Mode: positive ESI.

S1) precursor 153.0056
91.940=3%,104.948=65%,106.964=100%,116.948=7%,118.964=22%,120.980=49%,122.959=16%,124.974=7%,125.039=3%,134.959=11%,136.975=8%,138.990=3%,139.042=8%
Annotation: Reads as inorganic or metal-containing ion. Estimated probability 0.80. RT 19.5 min.

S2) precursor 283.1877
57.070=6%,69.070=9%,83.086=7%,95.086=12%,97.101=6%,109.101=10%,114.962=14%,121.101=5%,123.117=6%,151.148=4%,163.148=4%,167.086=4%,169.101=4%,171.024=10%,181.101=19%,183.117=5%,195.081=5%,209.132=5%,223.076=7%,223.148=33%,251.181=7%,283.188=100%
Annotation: Low-mass fragments fit 97.101 C7H13+, 83.086 C6H11+, 69.070 C5H9+, 57.070 C4H9+. No confident formula. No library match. RT 19.5 min.

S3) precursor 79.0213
61.011=21% (C2H5S+ (H2O lost)),62.019=5%,62.990=2%,63.998=61%,79.021=100% (C2H7OS+ precursor)
Annotation: Dimethyl sulfoxide, C[S+](C)[O-]; C2H6OS, [M+H]+. No standard was run. Estimated probability 0.90. RT 19.6 min.
Chance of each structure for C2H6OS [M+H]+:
- Dimethyl sulfoxide, C[S+](C)[O-] 0.90
- something else 0.10

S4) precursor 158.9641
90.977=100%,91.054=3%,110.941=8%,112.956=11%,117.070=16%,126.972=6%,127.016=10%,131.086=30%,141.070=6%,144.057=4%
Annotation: Reads as inorganic or metal-containing ion. Estimated probability 0.80. RT 19.6 min.

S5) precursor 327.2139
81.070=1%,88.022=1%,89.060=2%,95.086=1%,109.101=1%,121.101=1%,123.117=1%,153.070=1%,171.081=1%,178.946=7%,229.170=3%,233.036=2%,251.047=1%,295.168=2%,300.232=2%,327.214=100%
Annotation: Ion formula probably C16H32NaO5+. This ion alone may not settle the call. RT 19.6 min.

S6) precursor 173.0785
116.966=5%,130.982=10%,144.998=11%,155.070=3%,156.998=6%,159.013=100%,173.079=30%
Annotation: Ion formula probably C6H14NaO4+. This ion alone may not settle the call. Much of the strong signal is not assigned to this ion. RT 19.6 min.

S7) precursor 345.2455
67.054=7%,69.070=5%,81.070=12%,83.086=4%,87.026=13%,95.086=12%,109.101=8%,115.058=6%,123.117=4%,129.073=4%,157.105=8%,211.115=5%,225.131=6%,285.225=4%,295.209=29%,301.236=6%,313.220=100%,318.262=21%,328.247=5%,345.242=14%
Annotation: Mass differences fit CH4O to 313.220. Low-mass fragments fit 109.101 C8H13+, 95.086 C7H11+, 81.070 C6H9+, 67.054 C5H7+. Candidate ion formulas, none certain: C19H37O3S+, score 0.17. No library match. RT 19.6 min.

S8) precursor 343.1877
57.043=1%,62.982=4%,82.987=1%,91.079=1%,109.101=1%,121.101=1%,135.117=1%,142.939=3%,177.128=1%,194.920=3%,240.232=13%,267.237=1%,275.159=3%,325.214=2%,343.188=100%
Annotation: Ion formula probably C19H28NaO4+. This ion alone may not settle the call. RT 19.6 min.

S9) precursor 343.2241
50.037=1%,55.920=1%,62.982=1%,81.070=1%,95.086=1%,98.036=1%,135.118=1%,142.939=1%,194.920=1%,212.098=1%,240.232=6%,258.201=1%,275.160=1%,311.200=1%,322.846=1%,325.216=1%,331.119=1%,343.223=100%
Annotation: Ion formula probably C20H32NaO3+. A better scan would help confirm this. RT 19.6 min.

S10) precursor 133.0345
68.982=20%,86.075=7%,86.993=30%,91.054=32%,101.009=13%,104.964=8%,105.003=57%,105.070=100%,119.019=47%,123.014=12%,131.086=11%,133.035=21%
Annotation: Probably not a sample metabolite as such: magnesium adduct ion, MgC3H9O4+. Estimated probability 0.83. RT 19.6 min.

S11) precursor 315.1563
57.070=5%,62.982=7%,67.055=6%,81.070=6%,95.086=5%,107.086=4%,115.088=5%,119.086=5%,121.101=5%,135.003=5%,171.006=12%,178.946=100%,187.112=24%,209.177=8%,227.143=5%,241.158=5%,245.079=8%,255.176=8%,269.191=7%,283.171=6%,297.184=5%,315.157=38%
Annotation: Ion formula probably C17H24NaO4+. RT 19.6 min.

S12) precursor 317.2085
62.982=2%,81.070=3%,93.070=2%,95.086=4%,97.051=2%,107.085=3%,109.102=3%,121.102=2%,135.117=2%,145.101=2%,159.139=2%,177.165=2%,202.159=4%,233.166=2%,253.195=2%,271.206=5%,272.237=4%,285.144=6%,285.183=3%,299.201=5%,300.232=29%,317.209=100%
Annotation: Ion formula probably C18H30NaO3+. A better scan would help confirm this. RT 19.6 min.

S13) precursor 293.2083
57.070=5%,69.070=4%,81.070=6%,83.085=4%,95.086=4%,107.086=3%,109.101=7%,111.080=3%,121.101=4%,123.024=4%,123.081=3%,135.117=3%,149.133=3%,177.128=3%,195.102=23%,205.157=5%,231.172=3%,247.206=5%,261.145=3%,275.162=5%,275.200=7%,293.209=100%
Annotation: Low-mass fragments fit 109.101 C8H13+, 95.086 C7H11+, 83.085 C6H11+, 81.070 C6H9+, 69.070 C5H9+, 57.070 C4H9+. No confident formula. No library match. RT 19.6 min.

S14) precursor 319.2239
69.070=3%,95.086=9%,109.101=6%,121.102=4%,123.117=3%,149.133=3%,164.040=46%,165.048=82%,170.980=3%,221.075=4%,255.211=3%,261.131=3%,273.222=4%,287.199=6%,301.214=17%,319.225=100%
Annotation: Ion formula probably C18H32NaO3+. A better scan would help confirm this. RT 19.6 min.

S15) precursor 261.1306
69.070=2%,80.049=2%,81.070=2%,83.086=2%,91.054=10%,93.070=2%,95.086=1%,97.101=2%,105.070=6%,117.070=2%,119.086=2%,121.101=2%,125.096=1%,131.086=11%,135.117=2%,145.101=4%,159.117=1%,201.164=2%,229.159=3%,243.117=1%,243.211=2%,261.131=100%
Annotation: Candidate ion formulas, none certain: C16H21OS+, score 0.85. Assuming C16H21OS+: peaks explained: 229.159 C16H21O+, 201.164 C15H21+, 159.117 C12H15+, 145.101 C11H13+, 135.117 C10H15+, 131.086 C10H11+, 125.096 C8H13O+, 121.101 C9H13+, 119.086 C9H11+, 117.070 C9H9+, 105.070 C8H9+, 97.101 C7H13+, 95.086 C7H11+, 93.070 C7H9+, 91.054 C7H7+, 83.086 C6H11+, 81.070 C6H9+, 69.070 C5H9+. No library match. RT 19.6 min.

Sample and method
Instrument: Q Exactive HF
Setting: river, Luxembourg monitoring
Material: river surface water
Method: LC-HRMS Q Exactive HF, positive mode
Extract: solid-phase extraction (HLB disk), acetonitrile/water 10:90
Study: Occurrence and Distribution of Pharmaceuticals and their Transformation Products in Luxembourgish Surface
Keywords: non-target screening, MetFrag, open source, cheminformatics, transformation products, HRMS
